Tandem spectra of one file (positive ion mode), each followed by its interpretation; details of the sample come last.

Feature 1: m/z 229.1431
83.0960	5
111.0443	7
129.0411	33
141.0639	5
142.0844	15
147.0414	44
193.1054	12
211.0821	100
Tentative composition C12H21O4+. This scan alone may not settle the call. Some main peaks are unassigned, so the spectrum may be mixed. tR 261 s.

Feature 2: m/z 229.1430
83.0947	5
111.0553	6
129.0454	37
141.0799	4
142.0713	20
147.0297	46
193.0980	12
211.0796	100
Tentative composition C12H21O4+. This scan alone may not settle the call. Some main peaks are unassigned, so the spectrum may be mixed. tR 255 s.

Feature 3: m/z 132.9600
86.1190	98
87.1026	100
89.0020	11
Likely inorganic or metal-containing ion. This scan alone may not settle the call. Confidence 0.78. tR 254 s.

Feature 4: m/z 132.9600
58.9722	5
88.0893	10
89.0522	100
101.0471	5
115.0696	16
Likely inorganic or metal-containing ion. This scan alone may not settle the call. Confidence 0.78. tR 259 s.

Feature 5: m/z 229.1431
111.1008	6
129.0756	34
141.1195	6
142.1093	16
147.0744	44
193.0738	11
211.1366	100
Tentative composition C12H21O4+. This scan alone may not settle the call. Some main peaks are unassigned, so the spectrum may be mixed. tR 262 s.

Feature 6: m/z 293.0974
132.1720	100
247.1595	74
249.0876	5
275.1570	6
Tentative composition C10H17N2O8+. This ion alone may not settle the call. Some main peaks are unassigned, so the spectrum may be mixed. tR 251 s.

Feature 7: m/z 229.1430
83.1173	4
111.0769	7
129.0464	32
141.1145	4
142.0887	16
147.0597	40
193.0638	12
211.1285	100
Tentative composition C12H21O4+. This scan alone may not settle the call. tR 260 s.

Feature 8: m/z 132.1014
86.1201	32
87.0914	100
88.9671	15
Tentative composition C6H14NO2+. This scan alone may not settle the call. Some main peaks are unassigned, so the spectrum may be mixed. tR 263 s.

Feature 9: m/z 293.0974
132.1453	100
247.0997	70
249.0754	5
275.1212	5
Tentative composition C10H17N2O8+. This ion alone may not settle the call. Some main peaks are unassigned, so the spectrum may be mixed. tR 250 s.

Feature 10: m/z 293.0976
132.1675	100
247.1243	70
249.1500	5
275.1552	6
Tentative composition C10H17N2O8+. This ion alone may not settle the call. Some main peaks are unassigned, so the spectrum may be mixed. tR 247 s.

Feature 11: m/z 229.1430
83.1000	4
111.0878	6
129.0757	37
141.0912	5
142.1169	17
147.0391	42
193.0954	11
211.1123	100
Composition C12H21O4+; not identified further. This scan alone may not settle the call. Some main peaks are unassigned, so the spectrum may be mixed. tR 252 s.

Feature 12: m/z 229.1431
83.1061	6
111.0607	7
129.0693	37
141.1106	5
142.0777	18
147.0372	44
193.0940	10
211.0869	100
Tentative composition C12H21O4+. This scan alone may not settle the call. Some main peaks are unassigned, so the spectrum may be mixed. tR 247 s.

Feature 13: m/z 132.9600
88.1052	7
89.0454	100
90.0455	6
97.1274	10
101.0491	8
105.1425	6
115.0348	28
Likely inorganic or metal-containing ion. This scan alone may not settle the call. Confidence 0.78. tR 257 s.

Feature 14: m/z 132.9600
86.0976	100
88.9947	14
Likely inorganic or metal-containing ion. This scan alone may not settle the call. Confidence 0.78. tR 258 s.

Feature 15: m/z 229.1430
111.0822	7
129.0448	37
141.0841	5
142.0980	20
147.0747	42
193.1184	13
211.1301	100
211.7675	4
Tentative composition C12H21O4+. This scan alone may not settle the call. tR 259 s.

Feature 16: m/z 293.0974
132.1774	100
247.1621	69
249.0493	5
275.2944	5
Tentative composition C10H17N2O8+. This ion alone may not settle the call. Some main peaks are unassigned, so the spectrum may be mixed. tR 253 s.

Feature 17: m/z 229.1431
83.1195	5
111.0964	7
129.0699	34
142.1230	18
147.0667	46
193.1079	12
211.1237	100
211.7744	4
Composition C12H21O4+; not identified further. This scan alone may not settle the call. Some main peaks are unassigned, so the spectrum may be mixed. tR 250 s.

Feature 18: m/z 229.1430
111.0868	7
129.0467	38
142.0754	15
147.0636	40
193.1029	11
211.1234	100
Composition C12H21O4+; not identified further. This scan alone may not settle the call. Some main peaks are unassigned, so the spectrum may be mixed. tR 248 s.

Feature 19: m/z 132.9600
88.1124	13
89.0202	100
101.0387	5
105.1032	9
Likely inorganic or metal-containing ion. This scan alone may not settle the call. Confidence 0.78. tR 256 s.

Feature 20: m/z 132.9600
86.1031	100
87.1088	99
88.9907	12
Likely inorganic or metal-containing ion. This scan alone may not settle the call. Confidence 0.78. tR 261 s.

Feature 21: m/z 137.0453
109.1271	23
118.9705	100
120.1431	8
Tentative composition C4H9O5+. This scan alone may not settle the call. Some main peaks are unassigned, so the spectrum may be mixed. tR 251 s.

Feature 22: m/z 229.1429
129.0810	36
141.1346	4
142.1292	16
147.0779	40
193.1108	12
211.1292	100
Tentative composition C12H21O4+. This scan alone may not settle the call. Some main peaks are unassigned, so the spectrum may be mixed. tR 263 s.

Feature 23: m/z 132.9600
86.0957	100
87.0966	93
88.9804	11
Likely inorganic or metal-containing ion. This scan alone may not settle the call. Confidence 0.78. tR 262 s.

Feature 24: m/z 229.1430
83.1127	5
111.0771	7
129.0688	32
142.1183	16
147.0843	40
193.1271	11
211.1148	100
Tentative composition C12H21O4+. This scan alone may not settle the call. Some main peaks are unassigned, so the spectrum may be mixed. tR 249 s.

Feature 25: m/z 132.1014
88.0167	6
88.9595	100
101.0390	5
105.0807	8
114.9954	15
Tentative composition C6H14NO2+. This scan alone may not settle the call. Some main peaks are unassigned, so the spectrum may be mixed. tR 264 s.

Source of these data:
Mass spectrometer: LTQ Orbitrap Velos (Thermo Scientific)
Study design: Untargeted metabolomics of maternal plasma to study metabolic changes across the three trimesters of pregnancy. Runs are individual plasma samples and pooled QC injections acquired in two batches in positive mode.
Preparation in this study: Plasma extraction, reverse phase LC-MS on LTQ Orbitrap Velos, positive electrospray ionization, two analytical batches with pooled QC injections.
Sample: run type: pooled QC
Data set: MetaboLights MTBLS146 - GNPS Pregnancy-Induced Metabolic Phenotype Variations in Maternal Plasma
